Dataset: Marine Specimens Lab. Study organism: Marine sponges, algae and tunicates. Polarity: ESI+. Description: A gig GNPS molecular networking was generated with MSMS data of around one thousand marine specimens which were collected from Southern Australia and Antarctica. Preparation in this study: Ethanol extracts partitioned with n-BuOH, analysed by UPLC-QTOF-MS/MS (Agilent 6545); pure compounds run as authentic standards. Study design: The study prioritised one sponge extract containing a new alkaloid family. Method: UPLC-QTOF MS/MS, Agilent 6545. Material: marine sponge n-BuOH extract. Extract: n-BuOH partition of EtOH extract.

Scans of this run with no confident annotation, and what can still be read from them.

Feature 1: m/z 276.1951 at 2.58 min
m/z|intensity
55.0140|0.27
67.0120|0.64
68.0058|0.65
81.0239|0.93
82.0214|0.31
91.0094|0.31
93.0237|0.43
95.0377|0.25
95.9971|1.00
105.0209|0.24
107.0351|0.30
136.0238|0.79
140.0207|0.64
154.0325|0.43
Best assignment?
Ion formula probably C17H26NO2+. Much of the strong signal is not assigned to this ion.

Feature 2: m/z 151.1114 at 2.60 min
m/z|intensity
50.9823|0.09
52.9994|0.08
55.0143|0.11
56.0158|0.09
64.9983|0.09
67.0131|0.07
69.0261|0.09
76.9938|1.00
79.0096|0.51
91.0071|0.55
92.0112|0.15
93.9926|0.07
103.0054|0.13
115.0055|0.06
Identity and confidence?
Ion formula C10H15O+; adduct and structure open. A better scan would help confirm this. Much of the strong signal is not assigned to this ion.

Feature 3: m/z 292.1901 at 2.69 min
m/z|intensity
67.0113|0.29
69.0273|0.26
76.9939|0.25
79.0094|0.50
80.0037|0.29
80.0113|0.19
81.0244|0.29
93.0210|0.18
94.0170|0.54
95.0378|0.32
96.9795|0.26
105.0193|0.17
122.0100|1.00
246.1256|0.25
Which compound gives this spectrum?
Ion formula C17H26NO3+; adduct and structure open. A better scan would help confirm this. Much of the strong signal is not assigned to this ion.

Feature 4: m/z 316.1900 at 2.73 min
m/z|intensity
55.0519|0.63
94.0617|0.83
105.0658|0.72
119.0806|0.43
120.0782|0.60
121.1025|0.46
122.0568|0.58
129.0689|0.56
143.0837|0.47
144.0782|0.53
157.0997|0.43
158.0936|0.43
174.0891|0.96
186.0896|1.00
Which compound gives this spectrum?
Ion formula probably C19H26NO3+. Much of the strong signal is not assigned to this ion.

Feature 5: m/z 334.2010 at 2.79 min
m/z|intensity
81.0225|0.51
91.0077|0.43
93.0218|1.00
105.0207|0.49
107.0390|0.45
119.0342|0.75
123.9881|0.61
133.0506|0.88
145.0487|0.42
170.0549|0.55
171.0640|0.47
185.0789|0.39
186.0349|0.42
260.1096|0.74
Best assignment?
Ion formula probably C19H28NO4+. Much of the strong signal is not assigned to this ion.

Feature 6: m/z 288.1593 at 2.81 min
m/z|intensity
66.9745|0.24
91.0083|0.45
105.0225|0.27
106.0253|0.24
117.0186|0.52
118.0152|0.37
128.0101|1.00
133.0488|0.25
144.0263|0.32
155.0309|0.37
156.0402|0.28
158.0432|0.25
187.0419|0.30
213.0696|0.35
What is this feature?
Ion formula probably C17H22NO3+. A better scan would help confirm this. Much of the strong signal is not assigned to this ion.

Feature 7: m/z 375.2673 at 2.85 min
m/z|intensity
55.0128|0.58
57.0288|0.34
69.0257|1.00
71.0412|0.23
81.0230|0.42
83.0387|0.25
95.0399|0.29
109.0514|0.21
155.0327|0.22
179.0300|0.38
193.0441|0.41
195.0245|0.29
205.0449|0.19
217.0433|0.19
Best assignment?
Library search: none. No confident formula.

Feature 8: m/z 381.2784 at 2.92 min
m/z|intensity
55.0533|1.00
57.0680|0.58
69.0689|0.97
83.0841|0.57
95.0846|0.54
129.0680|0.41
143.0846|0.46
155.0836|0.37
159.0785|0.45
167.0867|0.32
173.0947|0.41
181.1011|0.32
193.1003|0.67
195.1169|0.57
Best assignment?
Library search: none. Candidate ion formulas, none certain: C26H37O2+, score 0.66. Under C26H37O2+: fragment formulas: 195.1169 C15H15+, 193.1003 C15H13+, 181.1011 C14H13+, 173.0947 C12H13O+, 167.0867 C13H11+, 143.0846 C11H11+, 95.0846 C7H11+, 83.0841 C6H11+, 69.0689 C5H9+, 55.0533 C4H7+.

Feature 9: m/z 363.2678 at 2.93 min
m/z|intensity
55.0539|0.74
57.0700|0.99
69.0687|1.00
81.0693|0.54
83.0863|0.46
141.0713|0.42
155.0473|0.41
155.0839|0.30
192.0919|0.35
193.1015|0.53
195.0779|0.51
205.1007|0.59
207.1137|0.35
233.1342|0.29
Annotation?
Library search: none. No confident formula. Fragments with one fitting formula: 83.0863 C6H11+, 69.0687 C5H9+, 57.0700 C4H9+, 55.0539 C4H7+.

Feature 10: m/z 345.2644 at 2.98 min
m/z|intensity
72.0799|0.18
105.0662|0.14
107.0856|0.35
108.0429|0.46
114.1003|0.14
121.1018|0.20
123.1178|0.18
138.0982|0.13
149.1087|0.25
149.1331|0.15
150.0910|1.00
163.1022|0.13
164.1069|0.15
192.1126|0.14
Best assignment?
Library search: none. No confident formula. Fragments with one fitting formula: 149.1331 C11H17+, 123.1178 C9H15+, 121.1018 C9H13+, 107.0856 C8H11+, 72.0799 C4H10N+.

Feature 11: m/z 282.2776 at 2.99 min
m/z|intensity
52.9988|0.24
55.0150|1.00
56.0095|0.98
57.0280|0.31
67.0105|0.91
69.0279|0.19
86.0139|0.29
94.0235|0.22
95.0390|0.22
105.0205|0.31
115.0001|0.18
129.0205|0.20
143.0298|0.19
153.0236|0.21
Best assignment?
Ion formula C18H36NO+; adduct and structure open. A better scan would help confirm this. Much of the strong signal is not assigned to this ion.

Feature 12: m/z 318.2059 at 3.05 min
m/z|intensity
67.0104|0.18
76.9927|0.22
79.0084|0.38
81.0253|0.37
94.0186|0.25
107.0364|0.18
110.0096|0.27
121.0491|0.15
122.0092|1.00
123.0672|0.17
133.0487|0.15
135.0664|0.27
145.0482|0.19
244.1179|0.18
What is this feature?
Ion formula probably C19H28NO3+. Much of the strong signal is not assigned to this ion.

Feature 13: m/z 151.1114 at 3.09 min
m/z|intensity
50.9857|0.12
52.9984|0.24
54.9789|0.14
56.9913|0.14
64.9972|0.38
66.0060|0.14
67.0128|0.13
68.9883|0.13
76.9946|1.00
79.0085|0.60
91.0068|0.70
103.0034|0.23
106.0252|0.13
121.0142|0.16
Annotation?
Ion formula probably C10H15O+. Another ion of the same compound would help confirm this. Much of the strong signal is not assigned to this ion.

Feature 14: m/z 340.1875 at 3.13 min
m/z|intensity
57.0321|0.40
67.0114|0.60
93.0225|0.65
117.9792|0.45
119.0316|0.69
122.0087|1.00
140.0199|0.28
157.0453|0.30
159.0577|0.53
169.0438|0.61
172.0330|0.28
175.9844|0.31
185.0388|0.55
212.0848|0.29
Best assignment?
Ion formula probably C19H27NNaO3+. Another ion of the same compound would help confirm this. Much of the strong signal is not assigned to this ion.

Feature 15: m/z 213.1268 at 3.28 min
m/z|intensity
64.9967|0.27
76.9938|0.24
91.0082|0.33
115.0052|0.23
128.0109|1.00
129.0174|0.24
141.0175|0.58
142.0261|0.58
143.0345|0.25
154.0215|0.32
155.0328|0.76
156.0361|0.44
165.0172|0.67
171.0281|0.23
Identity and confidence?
Ion formula probably C15H17O+. Another ion of the same compound would help confirm this. Much of the strong signal is not assigned to this ion.

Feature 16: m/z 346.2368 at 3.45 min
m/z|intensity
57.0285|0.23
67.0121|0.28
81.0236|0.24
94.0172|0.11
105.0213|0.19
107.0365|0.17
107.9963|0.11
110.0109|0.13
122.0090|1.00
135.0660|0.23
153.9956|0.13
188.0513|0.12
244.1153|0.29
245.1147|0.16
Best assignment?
Ion formula probably C21H32NO3+. Much of the strong signal is not assigned to this ion.

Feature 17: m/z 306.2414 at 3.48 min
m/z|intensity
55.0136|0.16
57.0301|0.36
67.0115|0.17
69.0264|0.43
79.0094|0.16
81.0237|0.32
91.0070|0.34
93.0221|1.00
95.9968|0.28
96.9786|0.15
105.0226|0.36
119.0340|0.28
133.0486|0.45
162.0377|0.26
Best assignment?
Ion formula probably C19H32NO2+. Much of the strong signal is not assigned to this ion.

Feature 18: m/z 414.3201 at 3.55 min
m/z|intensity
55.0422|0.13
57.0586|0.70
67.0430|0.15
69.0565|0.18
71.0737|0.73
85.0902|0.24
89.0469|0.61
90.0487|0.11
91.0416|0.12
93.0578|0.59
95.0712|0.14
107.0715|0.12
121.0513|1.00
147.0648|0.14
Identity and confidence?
Ion formula probably C23H44NO5+. A better scan would help confirm this.
Fragment ions: 107.0715 C4H11O3+; 147.0648 C6H11O4+

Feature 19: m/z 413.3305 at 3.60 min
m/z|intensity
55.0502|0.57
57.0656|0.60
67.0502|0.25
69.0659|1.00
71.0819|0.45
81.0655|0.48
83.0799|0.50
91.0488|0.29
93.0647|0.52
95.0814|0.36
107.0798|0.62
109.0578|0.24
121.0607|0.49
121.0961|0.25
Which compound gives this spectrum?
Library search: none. No confident formula. Fragments with one fitting formula: 121.0961 C4H13N2O2+.

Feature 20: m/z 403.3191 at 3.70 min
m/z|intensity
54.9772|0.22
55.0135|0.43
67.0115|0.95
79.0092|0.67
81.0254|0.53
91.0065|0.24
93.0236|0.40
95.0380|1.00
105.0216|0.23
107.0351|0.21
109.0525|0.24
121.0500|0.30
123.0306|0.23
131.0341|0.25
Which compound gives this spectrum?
Ion formula probably C26H43O3+. A better scan would help confirm this. Much of the strong signal is not assigned to this ion.

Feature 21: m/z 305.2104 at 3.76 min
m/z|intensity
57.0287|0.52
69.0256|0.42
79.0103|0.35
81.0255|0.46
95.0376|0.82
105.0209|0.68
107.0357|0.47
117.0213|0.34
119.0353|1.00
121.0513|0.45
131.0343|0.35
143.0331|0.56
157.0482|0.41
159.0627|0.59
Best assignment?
Ion formula C19H29O3+; adduct and structure open. A better scan would help confirm this. Much of the strong signal is not assigned to this ion.

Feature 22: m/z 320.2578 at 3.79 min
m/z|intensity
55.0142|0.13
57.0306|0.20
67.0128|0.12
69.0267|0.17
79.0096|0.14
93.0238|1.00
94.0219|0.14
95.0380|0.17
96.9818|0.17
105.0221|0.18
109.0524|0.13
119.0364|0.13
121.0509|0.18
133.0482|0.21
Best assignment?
Ion formula C20H34NO2+; adduct and structure open. A better scan would help confirm this. Much of the strong signal is not assigned to this ion.

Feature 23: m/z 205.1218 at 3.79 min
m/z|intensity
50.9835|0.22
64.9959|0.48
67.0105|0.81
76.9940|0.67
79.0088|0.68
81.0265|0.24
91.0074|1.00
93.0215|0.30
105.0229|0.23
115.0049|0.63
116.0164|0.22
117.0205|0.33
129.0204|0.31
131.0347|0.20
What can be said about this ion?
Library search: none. No confident formula.

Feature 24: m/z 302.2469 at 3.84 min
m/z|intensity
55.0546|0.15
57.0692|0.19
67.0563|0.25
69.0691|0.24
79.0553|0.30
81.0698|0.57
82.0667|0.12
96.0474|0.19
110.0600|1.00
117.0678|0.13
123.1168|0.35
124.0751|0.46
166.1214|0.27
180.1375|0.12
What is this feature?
Ion formula probably C20H32NO+.
Fragment ions: 55.0546 C4H7+; 57.0692 C4H9+; 69.0691 C5H9+; 79.0553 C6H7+; 81.0698 C6H9+; 110.0600 C6H8NO+; 123.1168 C9H15+; 124.0751 C7H10NO+; 166.1214 C10H16NO+; 180.1375 C11H18NO+

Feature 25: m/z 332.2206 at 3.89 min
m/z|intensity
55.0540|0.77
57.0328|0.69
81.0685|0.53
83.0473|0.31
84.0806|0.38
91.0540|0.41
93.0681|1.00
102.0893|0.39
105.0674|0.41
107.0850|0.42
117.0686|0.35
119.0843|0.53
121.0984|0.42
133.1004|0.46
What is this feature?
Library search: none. No confident formula. Fragments with one fitting formula: 84.0806 C5H10N+, 57.0328 C3H5O+, 55.0540 C4H7+. Often a marker: 84.0806 (lysine or pipecolate immonium); isomers are possible.

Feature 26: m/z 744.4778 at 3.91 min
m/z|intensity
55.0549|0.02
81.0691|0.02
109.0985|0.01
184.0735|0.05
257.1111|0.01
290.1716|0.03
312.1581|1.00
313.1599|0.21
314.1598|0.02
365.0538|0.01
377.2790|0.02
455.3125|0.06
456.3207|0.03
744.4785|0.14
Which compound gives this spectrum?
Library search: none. Candidate ion formulas, none certain: C39H71NO10P+, score 0.24.

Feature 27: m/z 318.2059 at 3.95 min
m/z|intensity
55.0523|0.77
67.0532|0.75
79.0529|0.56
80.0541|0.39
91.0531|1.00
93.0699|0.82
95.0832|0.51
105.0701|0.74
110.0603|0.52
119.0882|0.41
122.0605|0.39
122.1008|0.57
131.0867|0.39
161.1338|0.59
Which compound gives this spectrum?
Ion formula probably C19H28NO3+. Much of the strong signal is not assigned to this ion.

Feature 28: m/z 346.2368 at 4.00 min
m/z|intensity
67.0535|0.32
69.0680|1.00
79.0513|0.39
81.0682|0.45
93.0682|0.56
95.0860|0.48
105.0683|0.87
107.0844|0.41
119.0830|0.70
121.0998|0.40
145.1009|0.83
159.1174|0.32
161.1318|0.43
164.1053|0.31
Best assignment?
Ion formula probably C21H32NO3+. A better scan would help confirm this.
Fragment ions: 67.0535 C5H7+; 95.0860 C7H11+; 105.0683 C8H9+; 107.0844 C8H11+; 121.0998 C9H13+; 145.1009 C11H13+; 159.1174 C12H15+; 161.1318 C12H17+; 164.1053 C10H14NO+

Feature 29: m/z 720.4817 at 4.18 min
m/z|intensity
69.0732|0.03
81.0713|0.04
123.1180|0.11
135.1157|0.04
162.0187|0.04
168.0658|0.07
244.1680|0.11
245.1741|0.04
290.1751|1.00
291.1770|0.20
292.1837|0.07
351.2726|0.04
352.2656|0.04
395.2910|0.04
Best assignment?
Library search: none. Candidate ion formulas, none certain: C37H71NO10P+, score 0.17. Fragments with one fitting formula: 123.1180 C9H15+.
